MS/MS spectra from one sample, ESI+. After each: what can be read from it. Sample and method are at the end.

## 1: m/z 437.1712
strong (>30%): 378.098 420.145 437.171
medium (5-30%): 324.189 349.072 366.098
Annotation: Precursor loses NH3 to 420.145, C3H9N to 378.098. Ranked ion formulas (unconfirmed): C24H25N2O6+ 0.75; C16H29N4O8S+ 0.24. Assuming C24H25N2O6+: peaks explained: 420.145 C24H22NO6+, 378.098 C21H16NO6+, 366.098 C20H16NO6+, 349.072 C20H13O6+. Observed at 151 s.

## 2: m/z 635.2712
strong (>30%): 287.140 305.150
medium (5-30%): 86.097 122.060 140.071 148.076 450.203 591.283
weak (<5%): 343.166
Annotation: Precursor loses CO2 to 591.283. Small ions: 140.071 C7H10NO2+, 122.060 C7H8NO+, 86.097 C5H12N+. Ranked ion formulas (unconfirmed): C33H39N4O9+ 0.08. Observed at 151 s.

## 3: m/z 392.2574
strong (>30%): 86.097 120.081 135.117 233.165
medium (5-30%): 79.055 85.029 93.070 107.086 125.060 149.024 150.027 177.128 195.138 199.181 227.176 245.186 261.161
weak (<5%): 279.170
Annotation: Likely formula C21H33N3O4 ([M+H]+, ion C21H34N3O4+). Observed at 151 s.
Fragment ions: 79.055 C6H7+; 85.029 C4H5O2+; 86.097 C5H12N+; 93.070 C7H9+; 107.086 C8H11+; 120.081 C8H10N+; 125.060 C7H9O2+; 135.117 C10H15+; 149.024 C8H5O3+; 177.128 C12H17O+; 195.138 C12H19O2+ (loss of C9H15N3O2); 199.181 C11H23N2O+ (loss of C10H11NO3); 227.176 C12H23N2O2+ (loss of C9H11NO2); 233.165 C14H21N2O+ (loss of C7H13NO3); 245.186 C12H25N2O3+ (loss of C9H9NO); 261.161 C15H21N2O2+ (loss of C6H13NO2); 279.170 C15H23N2O3+ (loss of C6H11NO)

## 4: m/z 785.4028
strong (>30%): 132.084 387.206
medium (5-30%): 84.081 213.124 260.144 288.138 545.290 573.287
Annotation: Likely formula C38H56N8O8S ([M+H]+, ion C38H57N8O8S+). Observed at 152 s.
Fragment ions: 84.081 C5H10N+; 132.084 C6H14NS+
Possible structures for C38H56N8O8S [M+H]+ (probability): CSCCC(C(=O)NC(CCC(N)=O)C(=O)NC(C(=O)NC(Cc1c[nH]c2ccccc12)C(=O)N1CCCC1C(=O)N1CCCC1C(=O)O)C(C)C)N(C)C (in silico): 0.10; something else: 0.90

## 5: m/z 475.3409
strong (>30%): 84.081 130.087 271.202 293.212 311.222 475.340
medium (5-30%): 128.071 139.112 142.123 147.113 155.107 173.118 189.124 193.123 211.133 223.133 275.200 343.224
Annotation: Tentative composition C24H47N2O7+. Observed at 153 s.
Fragment ions: 84.081 C5H10N+; 128.071 C6H10NO2+; 130.087 C6H12NO2+; 139.112 C9H15O+; 142.123 C8H16NO+; 147.113 C6H15N2O2+; 155.107 C9H15O2+; 173.118 C9H17O3+; 189.124 C8H17N2O3+; 193.123 C12H17O2+; 211.133 C12H19O3+; 223.133 C13H19O3+; 271.202 C14H27N2O3+; 311.222 C18H31O4+ (loss of C6H16N2O3); 343.224 C17H31N2O5+ (loss of C7H16O2); 475.340 C24H47N2O7+ (precursor)

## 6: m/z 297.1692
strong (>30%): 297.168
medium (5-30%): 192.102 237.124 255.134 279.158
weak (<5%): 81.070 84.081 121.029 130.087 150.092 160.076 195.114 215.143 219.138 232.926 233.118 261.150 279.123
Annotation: Precursor loses H2O to 279.158. Small ions: 150.092 C9H12NO+, 130.087 C6H12NO2+, 84.081 C5H10N+, 81.070 C6H9+. Often a marker: 84.081 (lysine or pipecolate immonium); isomers are possible. Observed at 154 s.

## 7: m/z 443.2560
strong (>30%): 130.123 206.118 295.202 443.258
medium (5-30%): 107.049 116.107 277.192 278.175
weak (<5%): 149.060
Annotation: Likely formula C25H34N2O5 ([M+H]+, ion C25H35N2O5+). Observed at 155 s.
Fragment ions: 107.049 C7H7O+; 116.107 C6H14NO+; 130.123 C7H16NO+; 149.060 C9H9O2+; 206.118 C12H16NO2+; 277.192 C16H25N2O2+ (loss of C9H10O3); 278.175 C16H24NO3+ (loss of C9H11NO2); 295.202 C16H27N2O3+ (loss of C9H8O2); 443.258 C25H35N2O5+ (precursor)
Possible structures for C25H34N2O5 [M+H]+ (probability): O=C(CCc1ccc(O)cc1)NCCCN(CCCCO)C(=O)CCc1ccc(O)cc1 (in silico): 0.18; something else: 0.82

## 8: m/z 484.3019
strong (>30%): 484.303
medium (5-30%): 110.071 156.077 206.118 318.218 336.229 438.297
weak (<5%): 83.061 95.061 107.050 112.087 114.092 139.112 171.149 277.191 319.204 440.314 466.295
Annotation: Likely formula C24H41N3O7 ([M+H]+, ion C24H42N3O7+). Likely class: Carboxylic acids and derivatives. This scan alone may not settle the call. Observed at 157 s.
Fragment ions: 83.061 C4H7N2+; 95.061 C5H7N2+; 107.050 C7H7O+; 110.071 C5H8N3+; 112.087 C5H10N3+; 114.092 C6H12NO+; 139.112 C9H15O+; 156.077 C6H10N3O2+; 171.149 C9H19N2O+; 206.118 C12H16NO2+; 277.191 C16H25N2O2+; 318.218 C18H28N3O2+ (loss of C6H14O5); 336.229 C18H30N3O3+ (loss of C6H12O4); 438.297 C23H40N3O5+ (loss of CH2O2); 484.303 C24H42N3O7+ (precursor)

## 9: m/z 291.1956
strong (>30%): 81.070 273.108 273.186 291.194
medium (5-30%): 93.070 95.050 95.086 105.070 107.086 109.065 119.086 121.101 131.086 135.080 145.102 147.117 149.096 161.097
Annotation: Ion formula C18H27O3+; adduct and structure open. Observed at 158 s.
Fragment ions: 81.070 C6H9+; 93.070 C7H9+ (loss of C11H18O3); 95.050 C6H7O+ (loss of C12H20O2); 95.086 C7H11+ (loss of C11H16O3); 105.070 C8H9+ (loss of C10H18O3); 107.086 C8H11+ (loss of C10H16O3); 109.065 C7H9O+ (loss of C11H18O2); 119.086 C9H11+ (loss of C9H16O3); 121.101 C9H13+ (loss of C9H14O3); 131.086 C10H11+ (loss of C8H16O3); 135.080 C9H11O+ (loss of C9H16O2); 145.102 C11H13+ (loss of C7H14O3); 147.117 C11H15+ (loss of C7H12O3); 149.096 C10H13O+ (loss of C8H14O2); 161.097 C11H13O+ (loss of C7H14O2); 273.186 C18H25O2+ (loss of H2O); 291.194 C18H27O3+ (precursor)

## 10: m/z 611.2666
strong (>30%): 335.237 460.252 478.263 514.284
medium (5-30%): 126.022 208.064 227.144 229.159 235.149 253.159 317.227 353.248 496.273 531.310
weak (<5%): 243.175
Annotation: Likely formula C26H43NO10S2 ([M+NH4]+, ion C26H47N2O10S2+). Observed at 158 s.
Fragment ions: 126.022 C2H8NO3S+; 208.064 C7H14NO4S+; 227.144 C16H19O+; 229.159 C16H21O+; 243.175 C17H23O+; 514.284 C26H44NO7S+ (loss of H3NO3S); 531.310 C26H47N2O7S+ (loss of SO3)
Possible structures for C26H43NO10S2 [M+NH4]+ (probability): CC(CCC(=O)NCCS(=O)(=O)O)C1CCC2C3C(=O)CC4CC(OS(=O)(=O)O)CCC4(C)C3CC(O)C12C (in silico): 0.06; CC(CCC(=O)NCCS(=O)(=O)O)C1CCC2C3C(OS(=O)(=O)O)CC4CC(=O)CCC4(C)C3CC(O)C12C (in silico): 0.04; something else: 0.90

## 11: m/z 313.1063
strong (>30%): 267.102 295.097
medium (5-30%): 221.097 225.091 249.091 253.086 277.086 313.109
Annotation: Likely formula C18H16O5 ([M+H]+, ion C18H17O5+). Observed at 160 s.
Fragment ions: 221.097 C16H13O+ (loss of C2H4O4); 225.091 C15H13O2+ (loss of C3H4O3); 249.091 C17H13O2+ (loss of CH2O2 + H2O); 253.086 C16H13O3+ (loss of C2H4O2); 267.102 C17H15O3+ (loss of CH2O2); 277.086 C18H13O3+ (loss of 2 H2O); 295.097 C18H15O4+ (loss of H2O); 313.109 C18H17O5+ (precursor)

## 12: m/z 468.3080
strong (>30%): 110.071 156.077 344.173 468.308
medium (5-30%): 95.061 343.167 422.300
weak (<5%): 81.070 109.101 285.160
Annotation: Likely formula C24H41N3O6 ([M+H]+, ion C24H42N3O6+). Likely class: Carboxylic acids and derivatives. This scan alone may not settle the call. Observed at 160 s.
Fragment ions: 81.070 C6H9+; 95.061 C5H7N2+; 109.101 C8H13+; 110.071 C5H8N3+; 156.077 C6H10N3O2+; 468.308 C24H42N3O6+ (precursor)

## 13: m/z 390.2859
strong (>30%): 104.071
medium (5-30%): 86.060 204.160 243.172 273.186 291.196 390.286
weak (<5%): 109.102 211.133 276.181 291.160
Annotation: Tentative composition C20H40NO6+. This scan alone may not settle the call. Observed at 161 s.
Fragment ions: 86.060 C4H8NO+; 104.071 C4H10NO2+; 109.102 C8H13+; 204.160 C10H22NO3+ (loss of C10H18O3); 211.133 C12H19O3+ (loss of C8H21NO3); 273.186 C18H25O2+ (loss of C2H15NO4); 276.181 C13H26NO5+ (loss of C7H14O); 291.196 C18H27O3+ (loss of C2H13NO3); 390.286 C20H40NO6+ (precursor)

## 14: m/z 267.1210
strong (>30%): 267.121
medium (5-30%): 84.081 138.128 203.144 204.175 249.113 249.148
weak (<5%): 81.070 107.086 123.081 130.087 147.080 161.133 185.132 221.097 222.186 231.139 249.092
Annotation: Small ions: 130.087 C6H12NO2+, 123.081 C8H11O+, 107.086 C8H11+, 84.081 C5H10N+, 81.070 C6H9+. Often a marker: 84.081 (lysine or pipecolate immonium); isomers are possible. Observed at 161 s.

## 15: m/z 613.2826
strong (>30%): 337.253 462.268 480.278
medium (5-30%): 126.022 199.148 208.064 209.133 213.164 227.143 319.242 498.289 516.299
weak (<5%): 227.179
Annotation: Ion formula C26H49N2O10S2+; adduct and structure open. Observed at 163 s.

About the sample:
Sample origin: Mus musculus
MS platform: Q Exactive
Study design: Fecal metabolomics of mice on normal chow or high-fat diet, given a bile salt hydrolase (BSH) treatment, an inactive BSH control, or a vehicle. The design tests how BSH activity and diet change the fecal metabolome.
Preparation in this study: Fecal extracts analysed by untargeted LC-MS/MS on a Q Exactive.
Medium: normal chow diet
Material: feces
Treatment: vehicle
Study: BSH diet mouse fecal QE
Repository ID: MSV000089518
